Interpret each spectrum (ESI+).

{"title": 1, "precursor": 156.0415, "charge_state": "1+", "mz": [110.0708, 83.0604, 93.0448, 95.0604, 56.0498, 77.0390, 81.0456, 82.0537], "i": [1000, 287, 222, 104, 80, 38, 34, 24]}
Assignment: Ion formula probably C3H11NO4P+. This scan alone may not settle the call. Some main peaks are unassigned, so the spectrum may be mixed. Retention time: 65 s.

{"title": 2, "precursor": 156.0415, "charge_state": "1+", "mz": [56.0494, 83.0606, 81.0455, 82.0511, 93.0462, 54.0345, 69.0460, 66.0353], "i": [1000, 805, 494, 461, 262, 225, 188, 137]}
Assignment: Ion formula probably C3H11NO4P+. This scan alone may not settle the call. Retention time: 65 s.

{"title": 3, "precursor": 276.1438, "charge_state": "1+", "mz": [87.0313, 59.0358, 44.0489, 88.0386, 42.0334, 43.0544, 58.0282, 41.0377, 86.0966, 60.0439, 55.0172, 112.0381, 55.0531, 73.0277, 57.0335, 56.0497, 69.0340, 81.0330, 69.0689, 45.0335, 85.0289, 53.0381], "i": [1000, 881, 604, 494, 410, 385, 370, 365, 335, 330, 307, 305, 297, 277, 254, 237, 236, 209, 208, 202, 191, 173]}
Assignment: Ion formula probably C12H22NO6+. Retention time: 73 s.
Peak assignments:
41.0377: C3H5+
42.0334: C2H4N+
43.0544: C3H7+
44.0489: C2H6N+
45.0335: C2H5O+
53.0381: C4H5+
55.0172: C3H3O+
56.0497: C3H6N+
57.0335: C3H5O+
58.0282: C2H4NO+
60.0439: C2H6NO+
69.0340: C4H5O+
69.0689: C5H9+
73.0277: C3H5O2+
81.0330: C5H5O+
85.0289: C4H5O2+
86.0966: C5H12N+
88.0386: C3H6NO2+

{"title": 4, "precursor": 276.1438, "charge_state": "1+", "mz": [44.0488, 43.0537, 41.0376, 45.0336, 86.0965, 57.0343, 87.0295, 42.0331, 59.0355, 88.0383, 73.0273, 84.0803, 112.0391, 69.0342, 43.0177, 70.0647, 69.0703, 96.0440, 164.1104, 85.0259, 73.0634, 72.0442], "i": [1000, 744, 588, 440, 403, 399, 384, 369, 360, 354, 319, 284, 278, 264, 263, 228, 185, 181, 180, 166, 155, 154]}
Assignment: Ion formula probably C12H22NO6+. Retention time: 80 s.
Peak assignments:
41.0376: C3H5+
42.0331: C2H4N+
43.0177: C2H3O+
43.0537: C3H7+
44.0488: C2H6N+
45.0336: C2H5O+
57.0343: C3H5O+
69.0342: C4H5O+
69.0703: C5H9+
70.0647: C4H8N+
72.0442: C3H6NO+
84.0803: C5H10N+
86.0965: C5H12N+
88.0383: C3H6NO2+
96.0440: C5H6NO+
112.0391: C5H6NO2+

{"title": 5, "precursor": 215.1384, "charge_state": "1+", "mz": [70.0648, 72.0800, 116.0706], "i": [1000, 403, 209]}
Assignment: Ion C10H19N2O3+, likely [M+H]+ of C10H18N2O3; structure open. Retention time: 80 s.
Chance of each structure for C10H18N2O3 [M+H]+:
H-Pro-Val-OH, CC(C)C(NC(=O)C1CCCN1)C(=O)O 0.11
none of these 0.89
Peak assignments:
70.0648: C4H8N+
72.0800: C4H10N+
116.0706: C5H10NO2+

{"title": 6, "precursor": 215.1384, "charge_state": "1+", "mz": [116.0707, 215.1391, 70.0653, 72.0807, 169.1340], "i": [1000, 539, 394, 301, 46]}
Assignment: Likely Valylproline, CC(C)C(N)C(=O)N1CCCC1C(=O)O or a close isomer (C10H18N2O3, [M+H]+). Retention time: 82 s.
Chance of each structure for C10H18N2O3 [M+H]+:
Valylproline, CC(C)C(N)C(=O)N1CCCC1C(=O)O 0.76
none of these 0.24
Peak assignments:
70.0653: C4H8N+
72.0807: C4H10N+
116.0707: C5H10NO2+
169.1340: C9H17N2O+
215.1391: precursor

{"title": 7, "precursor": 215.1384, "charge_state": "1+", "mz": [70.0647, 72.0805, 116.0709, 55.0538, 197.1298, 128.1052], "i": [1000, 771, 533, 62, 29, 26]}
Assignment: Likely Valylproline, CC(C)C(N)C(=O)N1CCCC1C(=O)O or a close isomer (C10H18N2O3, [M+H]+). Class: Carboxylic acids and derivatives. Retention time: 82 s.
Chance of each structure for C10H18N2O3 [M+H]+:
Valylproline, CC(C)C(N)C(=O)N1CCCC1C(=O)O 0.74
none of these 0.26
Peak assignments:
55.0538: C4H7+
70.0647: C4H8N+
72.0805: C4H10N+
116.0709: C5H10NO2+

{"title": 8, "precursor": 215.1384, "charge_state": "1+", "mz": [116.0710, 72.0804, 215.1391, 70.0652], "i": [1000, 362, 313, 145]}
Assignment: Likely Valylproline, CC(C)C(N)C(=O)N1CCCC1C(=O)O or a close isomer (C10H18N2O3, [M+H]+). Class: Carboxylic acids and derivatives. Retention time: 85 s.
Chance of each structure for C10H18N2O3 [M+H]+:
Valylproline, CC(C)C(N)C(=O)N1CCCC1C(=O)O 0.77
none of these 0.23
Peak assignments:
70.0652: C4H8N+
72.0804: C4H10N+
116.0710: C5H10NO2+
215.1391: precursor

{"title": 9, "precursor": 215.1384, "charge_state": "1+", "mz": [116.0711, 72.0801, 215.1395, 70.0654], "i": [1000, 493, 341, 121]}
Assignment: Likely Valylproline, CC(C)C(N)C(=O)N1CCCC1C(=O)O or a close isomer (C10H18N2O3, [M+H]+). Retention time: 87 s.
Chance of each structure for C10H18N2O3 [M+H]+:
Valylproline, CC(C)C(N)C(=O)N1CCCC1C(=O)O 0.77
none of these 0.23
Peak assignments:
70.0654: C4H8N+
72.0801: C4H10N+
116.0711: C5H10NO2+
215.1395: precursor

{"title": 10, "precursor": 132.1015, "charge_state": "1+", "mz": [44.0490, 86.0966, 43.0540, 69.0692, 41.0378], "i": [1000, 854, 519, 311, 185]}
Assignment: [M+H]+ of C6H13NO2; a weak lead is Isoleucine, CCC(C)C(N)C(=O)O or something close to it. Class: Carboxylic acids and derivatives. Retention time: 89 s.
Chance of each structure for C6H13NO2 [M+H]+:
Isoleucine, CCC(C)C(N)C(=O)O 0.66
Leucine, CC(C)CC(N)C(=O)O 0.16
none of these 0.18
Peak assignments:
41.0378: C3H5+
43.0540: C3H7+
44.0490: C2H6N+
69.0692: C5H9+
86.0966: C5H12N+

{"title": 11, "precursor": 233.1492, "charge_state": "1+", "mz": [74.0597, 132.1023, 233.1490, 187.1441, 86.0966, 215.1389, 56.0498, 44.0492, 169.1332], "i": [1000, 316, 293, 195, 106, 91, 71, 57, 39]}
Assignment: Ion C10H21N2O4+, likely [M+H]+ of C10H20N2O4; structure open. Class: Carboxylic acids and derivatives. Retention time: 96 s.
Chance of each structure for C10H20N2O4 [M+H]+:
Threonylleucine, CC(C)CC(NC(=O)C(N)C(C)O)C(=O)O 0.30
Thr-Ile, CCC(C)C(NC(=O)C(N)C(C)O)C(=O)O 0.10
none of these 0.60
Peak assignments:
44.0492: C2H6N+
56.0498: C3H6N+
74.0597: C3H8NO+
86.0966: C5H12N+
132.1023: C6H14NO2+
187.1441: C9H19N2O2+
215.1389: C10H19N2O3+
233.1490: precursor

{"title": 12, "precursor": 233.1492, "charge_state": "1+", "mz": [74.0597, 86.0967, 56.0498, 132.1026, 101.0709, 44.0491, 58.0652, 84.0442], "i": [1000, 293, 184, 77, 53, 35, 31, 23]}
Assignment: Ion C10H21N2O4+, likely [M+H]+ of C10H20N2O4; structure open. Retention time: 96 s.
Chance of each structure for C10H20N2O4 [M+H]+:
Threonylleucine, CC(C)CC(NC(=O)C(N)C(C)O)C(=O)O 0.30
Thr-Ile, CCC(C)C(NC(=O)C(N)C(C)O)C(=O)O 0.10
none of these 0.60
Peak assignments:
56.0498: C3H6N+
74.0597: C3H8NO+
86.0967: C5H12N+
101.0709: C4H9N2O+
132.1026: C6H14NO2+

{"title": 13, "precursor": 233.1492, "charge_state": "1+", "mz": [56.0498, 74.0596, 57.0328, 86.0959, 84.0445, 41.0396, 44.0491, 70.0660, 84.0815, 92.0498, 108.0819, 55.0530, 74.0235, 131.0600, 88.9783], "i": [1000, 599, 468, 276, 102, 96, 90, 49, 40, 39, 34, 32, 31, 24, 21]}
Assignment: [M+H]+ of C10H20N2O4; a weak lead is Threonylleucine, CC(C)CC(NC(=O)C(N)C(C)O)C(=O)O or something close to it. Class: Carboxylic acids and derivatives. Retention time: 96 s.
Chance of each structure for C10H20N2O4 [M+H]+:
Threonylleucine, CC(C)CC(NC(=O)C(N)C(C)O)C(=O)O 0.42
none of these 0.58
Peak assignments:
44.0491: C2H6N+
56.0498: C3H6N+
57.0328: C3H5O+
70.0660: C4H8N+
74.0596: C3H8NO+
84.0445: C4H6NO+
84.0815: C5H10N+
86.0959: C5H12N+

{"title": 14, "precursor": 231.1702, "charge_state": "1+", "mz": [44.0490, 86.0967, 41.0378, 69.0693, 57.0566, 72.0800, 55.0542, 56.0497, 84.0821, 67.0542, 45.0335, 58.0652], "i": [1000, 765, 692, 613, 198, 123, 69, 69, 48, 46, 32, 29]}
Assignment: Ion C11H23N2O3+, likely [M+H]+ of C11H22N2O3; structure open. Class: Carboxylic acids and derivatives. Retention time: 97 s.
Chance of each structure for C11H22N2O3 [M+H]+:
H-Ile-Val-OH, CCC(C)C(N)C(=O)NC(C(=O)O)C(C)C 0.30
none of these 0.70
Peak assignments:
41.0378: C3H5+
44.0490: C2H6N+
55.0542: C4H7+
56.0497: C3H6N+
67.0542: C5H7+
69.0693: C5H9+
72.0800: C4H10N+
86.0967: C5H12N+

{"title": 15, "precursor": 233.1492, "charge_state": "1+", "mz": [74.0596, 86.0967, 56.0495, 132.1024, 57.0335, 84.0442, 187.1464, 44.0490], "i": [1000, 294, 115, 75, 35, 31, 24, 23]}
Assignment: Ion C10H21N2O4+, likely [M+H]+ of C10H20N2O4; structure open. Retention time: 98 s.
Chance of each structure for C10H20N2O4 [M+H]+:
Threonylleucine, CC(C)CC(NC(=O)C(N)C(C)O)C(=O)O 0.30
Thr-Ile, CCC(C)C(NC(=O)C(N)C(C)O)C(=O)O 0.10
none of these 0.60
Peak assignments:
56.0495: C3H6N+
74.0596: C3H8NO+
86.0967: C5H12N+
132.1024: C6H14NO2+

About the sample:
Source: Penicillium atrosanguineum
Instrument: 6545 Q-TOF LC/MS
Preparation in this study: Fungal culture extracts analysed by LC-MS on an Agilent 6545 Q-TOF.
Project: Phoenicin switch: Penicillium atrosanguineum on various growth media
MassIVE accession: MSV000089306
